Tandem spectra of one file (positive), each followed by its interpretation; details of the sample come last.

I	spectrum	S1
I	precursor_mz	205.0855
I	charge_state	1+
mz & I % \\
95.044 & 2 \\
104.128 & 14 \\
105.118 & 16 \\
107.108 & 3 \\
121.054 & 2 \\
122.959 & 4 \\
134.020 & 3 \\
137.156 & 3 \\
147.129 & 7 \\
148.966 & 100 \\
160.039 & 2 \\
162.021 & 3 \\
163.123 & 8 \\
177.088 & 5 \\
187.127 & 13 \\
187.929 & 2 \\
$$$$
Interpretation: Best ion formula, uncertain: C12H13O3+. This scan alone may not settle the call. Much of the strong signal is not assigned to this ion. It comes off at 5.7 min.

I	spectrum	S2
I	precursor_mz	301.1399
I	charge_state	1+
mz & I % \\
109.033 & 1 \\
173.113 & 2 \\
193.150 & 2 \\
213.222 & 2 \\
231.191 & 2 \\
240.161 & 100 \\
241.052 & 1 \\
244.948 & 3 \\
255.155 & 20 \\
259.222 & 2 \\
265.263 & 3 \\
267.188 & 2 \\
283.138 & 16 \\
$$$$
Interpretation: Ion formula C16H22NaO4+; adduct and structure open. This ion alone may not settle the call. Much of the strong signal is not assigned to this ion. It comes off at 5.7 min.

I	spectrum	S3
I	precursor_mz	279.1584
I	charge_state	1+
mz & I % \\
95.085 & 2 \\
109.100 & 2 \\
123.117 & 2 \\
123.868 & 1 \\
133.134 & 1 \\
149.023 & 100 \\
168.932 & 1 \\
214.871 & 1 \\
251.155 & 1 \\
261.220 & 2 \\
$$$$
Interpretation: [M+H]+ of C16H22O4; a weak lead is Dibutyl phthalate, CCCCOC(=O)c1ccccc1C(=O)OCCCC or something close to it. Class: Benzene and substituted derivatives. It comes off at 5.8 min.
Structure candidates for C16H22O4 [M+H]+, most likely first: Dibutyl phthalate, CCCCOC(=O)c1ccccc1C(=O)OCCCC 52%; Diisobutyl phthalate, CC(C)COC(=O)c1ccccc1C(=O)OCC(C)C 7%; MEHP, CCCCC(CC)COC(=O)c1ccccc1C(=O)O 5%; not listed 36%

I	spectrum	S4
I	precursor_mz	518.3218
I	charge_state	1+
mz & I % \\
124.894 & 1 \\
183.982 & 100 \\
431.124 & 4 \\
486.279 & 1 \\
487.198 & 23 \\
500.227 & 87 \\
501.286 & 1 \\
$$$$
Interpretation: Ion formula C26H49NO7P+; adduct and structure open. This scan alone may not settle the call. Much of the strong signal is not assigned to this ion. It comes off at 5.9 min.

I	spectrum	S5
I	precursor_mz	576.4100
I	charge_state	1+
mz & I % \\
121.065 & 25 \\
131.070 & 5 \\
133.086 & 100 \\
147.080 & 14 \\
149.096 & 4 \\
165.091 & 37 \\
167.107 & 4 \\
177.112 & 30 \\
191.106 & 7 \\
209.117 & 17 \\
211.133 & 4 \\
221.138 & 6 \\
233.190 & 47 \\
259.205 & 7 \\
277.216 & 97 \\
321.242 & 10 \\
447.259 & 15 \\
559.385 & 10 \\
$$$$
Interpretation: Peaks explained: 277.216 C18H29O2+, 233.190 C16H25O+, 165.091 C10H13O2+, 133.086 C6H13O3+. Tentatively Anapoe-X-114, CC(C)(C)CC(C)(C)c1ccc(OCCOCCOCCOCCOCCOCCOCCOCCO)cc1 (C30H54O9, [M+NH4]+). Class: Benzene and substituted derivatives. It comes off at 5.9 min.
Structure candidates for C30H54O9 [M+NH4]+, most likely first: Anapoe-X-114, CC(C)(C)CC(C)(C)c1ccc(OCCOCCOCCOCCOCCOCCOCCOCCO)cc1 61%; not listed 39%

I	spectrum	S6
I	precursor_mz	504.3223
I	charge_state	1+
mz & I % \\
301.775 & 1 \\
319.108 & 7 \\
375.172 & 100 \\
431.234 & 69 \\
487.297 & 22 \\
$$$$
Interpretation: Mass differences fit NH3 to 487.297. Assigned ions: 431.234 C25H36O4P+, 375.172 C21H28O4P+. Best ion formula, uncertain: C29H47NO4P+. It comes off at 6.1 min.
Structure candidates for C29H43O4P [M+NH4]+, most likely first: CC(C)(C)c1cc2c(c(C(C)(C)C)c1)OP(=O)(O)Oc1c(cc(C(C)(C)C)cc1C(C)(C)C)C2 47%; not listed 53%

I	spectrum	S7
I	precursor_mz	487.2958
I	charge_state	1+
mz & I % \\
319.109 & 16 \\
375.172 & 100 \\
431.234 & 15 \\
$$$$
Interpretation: Mass differences fit C4H8 to 431.234. Peaks explained: 375.172 C21H28O4P+, 319.109 C17H20O4P+. Tentatively CC(C)(C)c1cc2c(c(C(C)(C)C)c1)OP(=O)(O)Oc1c(cc(C(C)(C)C)cc1C(C)(C)C)C2 (C29H43O4P, [M+H]+). Class: Organic phosphoric acids and derivatives. It comes off at 6.1 min.
Structure candidates for C29H43O4P [M+H]+, most likely first: CC(C)(C)c1cc2c(c(C(C)(C)C)c1)OP(=O)(O)Oc1c(cc(C(C)(C)C)cc1C(C)(C)C)C2 53%; CC(C)(C)c1ccc2c(C(C)(C)C)c1Cc1c(C(C)(C)C)ccc(c1C(C)(C)C)OP(=O)(O)O2 4%; COP1(=O)Oc2c(cc(C(C)(C)C)cc2C(C)(C)C)-c2cc(C(C)(C)C)cc(C(C)(C)C)c2O1 4%; CC(C)(C)c1cc2c(c(C(C)(C)C)c1)Cc1c(cc(C(C)(C)C)cc1C(C)(C)C)OP(=O)(O)O2 4%; not listed 35%

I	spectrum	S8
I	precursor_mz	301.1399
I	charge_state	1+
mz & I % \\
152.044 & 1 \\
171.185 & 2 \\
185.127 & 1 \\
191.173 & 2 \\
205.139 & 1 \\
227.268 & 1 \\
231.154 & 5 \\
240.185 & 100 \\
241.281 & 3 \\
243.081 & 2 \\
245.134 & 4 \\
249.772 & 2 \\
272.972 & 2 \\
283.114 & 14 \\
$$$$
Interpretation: Ion formula C16H22NaO4+; adduct and structure open. This ion alone may not settle the call. It comes off at 6.1 min.

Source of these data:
Species: Homo sapiens
MS platform: LTQ Velos ETD
Preparation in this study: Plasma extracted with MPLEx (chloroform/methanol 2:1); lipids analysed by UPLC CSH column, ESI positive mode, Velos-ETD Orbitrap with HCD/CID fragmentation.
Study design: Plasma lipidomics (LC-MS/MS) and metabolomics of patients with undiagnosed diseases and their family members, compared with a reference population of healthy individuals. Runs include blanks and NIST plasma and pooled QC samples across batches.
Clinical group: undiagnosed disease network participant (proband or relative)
Method: LC-MS/MS lipidomics, positive mode
Material: blood plasma
Study: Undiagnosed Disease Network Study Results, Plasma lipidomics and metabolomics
